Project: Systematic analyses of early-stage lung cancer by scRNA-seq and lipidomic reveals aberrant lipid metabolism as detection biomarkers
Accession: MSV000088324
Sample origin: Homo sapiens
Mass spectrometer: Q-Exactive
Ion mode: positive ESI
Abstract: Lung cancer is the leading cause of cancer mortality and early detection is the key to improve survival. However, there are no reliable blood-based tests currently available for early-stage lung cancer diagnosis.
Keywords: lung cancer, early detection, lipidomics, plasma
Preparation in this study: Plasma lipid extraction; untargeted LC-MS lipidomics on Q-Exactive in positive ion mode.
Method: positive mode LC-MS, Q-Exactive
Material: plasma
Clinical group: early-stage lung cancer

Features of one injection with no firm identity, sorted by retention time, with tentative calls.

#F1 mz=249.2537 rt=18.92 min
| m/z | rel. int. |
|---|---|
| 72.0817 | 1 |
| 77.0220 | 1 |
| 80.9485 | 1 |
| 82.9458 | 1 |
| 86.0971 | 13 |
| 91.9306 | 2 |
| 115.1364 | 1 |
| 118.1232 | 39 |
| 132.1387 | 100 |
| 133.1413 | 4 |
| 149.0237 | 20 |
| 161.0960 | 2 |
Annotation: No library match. No formula scored well. Low-mass fragments fit 132.1387 C7H18NO+, 118.1232 C6H16NO+.

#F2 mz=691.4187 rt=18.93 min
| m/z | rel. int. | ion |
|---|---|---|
| 59.0613 | 9 |  |
| 76.9971 | 5 |  |
| 80.9486 | 7 |  |
| 88.1127 | 8 |  |
| 91.9281 | 7 |  |
| 91.9329 | 19 |  |
| 128.9469 | 6 |  |
| 285.7047 | 7 |  |
| 301.1416 | 68 | C16H22NaO4+ |
| 302.1437 | 6 |  |
| 413.2663 | 100 | C24H38NaO4+ |
| 414.2705 | 11 |  |
| 444.3423 | 7 |  |
| 482.9588 | 8 |  |
| 505.5466 | 6 |  |
| 581.6924 | 7 |  |
| 587.0993 | 6 |  |
Annotation: Likely formula C40H60O8 ([M+Na]+, ion C40H60NaO8+). This scan alone may not settle the call. Estimated probability 0.74.
Structure candidates for C40H60O8 [M+Na]+, most likely first: CCC(C)C(=O)c1c(O)c(CC=C(C)C)c(O)c(C(CCCCC(C)C)c2c(O)c(CC=C(C)C)c(O)c(C(O)C(C)CC)c2O)c1O (in silico): 13% | not listed: 87%

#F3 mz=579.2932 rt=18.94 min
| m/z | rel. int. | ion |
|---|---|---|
| 59.0612 | 33 |  |
| 80.9485 | 6 |  |
| 88.1127 | 24 |  |
| 91.9303 | 15 |  |
| 95.1080 | 6 |  |
| 129.0465 | 8 |  |
| 151.8889 | 6 |  |
| 162.0307 | 5 |  |
| 192.1503 | 6 |  |
| 301.1419 | 100 | C16H22NaO4+ |
| 366.0498 | 6 |  |
| 460.6735 | 6 |  |
| 556.7109 | 7 |  |
Annotation: Ion formula probably C32H44NaO8+. This scan alone may not settle the call. Estimated probability 0.79.

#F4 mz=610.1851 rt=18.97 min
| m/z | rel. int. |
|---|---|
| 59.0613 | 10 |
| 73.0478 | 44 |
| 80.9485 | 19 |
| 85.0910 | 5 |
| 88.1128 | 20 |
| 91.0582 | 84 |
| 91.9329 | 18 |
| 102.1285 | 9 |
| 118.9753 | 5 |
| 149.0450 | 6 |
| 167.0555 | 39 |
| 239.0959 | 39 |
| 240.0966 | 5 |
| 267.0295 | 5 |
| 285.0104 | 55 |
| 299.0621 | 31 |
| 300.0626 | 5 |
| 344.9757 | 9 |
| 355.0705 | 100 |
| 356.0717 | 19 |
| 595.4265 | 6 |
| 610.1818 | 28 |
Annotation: Reads as siloxane background ion. Estimated probability 0.95.

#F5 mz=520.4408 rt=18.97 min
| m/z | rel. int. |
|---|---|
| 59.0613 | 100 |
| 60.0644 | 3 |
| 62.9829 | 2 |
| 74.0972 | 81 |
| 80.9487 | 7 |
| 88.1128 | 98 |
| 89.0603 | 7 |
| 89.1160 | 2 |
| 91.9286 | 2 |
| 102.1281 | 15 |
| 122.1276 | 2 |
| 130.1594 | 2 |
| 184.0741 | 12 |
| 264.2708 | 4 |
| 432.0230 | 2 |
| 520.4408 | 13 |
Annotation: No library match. No formula scored well. Low-mass fragments fit 102.1281 C6H16N+, 89.0603 C4H9O2+, 88.1128 C5H14N+, 74.0972 C4H12N+, 59.0613 C2H7N2+.

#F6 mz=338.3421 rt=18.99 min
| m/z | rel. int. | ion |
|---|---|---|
| 57.0708 | 14 | C4H9+ |
| 59.0613 | 100 |  |
| 60.0817 | 54 | C3H10N+ |
| 67.0551 | 7 | C5H7+ |
| 69.0708 | 35 | C5H9+ |
| 71.0863 | 15 | C5H11+ |
| 80.9485 | 6 |  |
| 81.0707 | 17 | C6H9+ |
| 83.0863 | 25 | C6H11+ |
| 91.9288 | 8 |  |
| 91.9341 | 6 |  |
| 93.0705 | 7 | C7H9+ |
| 95.0862 | 19 | C7H11+ |
| 97.1018 | 20 | C7H13+ |
| 100.0765 | 7 | C5H10NO+ |
| 103.0762 | 15 |  |
| 107.0862 | 7 | C8H11+ |
| 114.0918 | 7 | C6H12NO+ |
| 135.1178 | 8 | C10H15+ |
| 149.1326 | 6 | C11H17+ |
| 321.3166 | 18 | C22H41O+ loss of NH3 |
| 338.3419 | 70 | C22H44NO+ (precursor) |
Annotation: Likely formula C22H43NO ([M+H]+, ion C22H44NO+). Estimated probability 0.80.
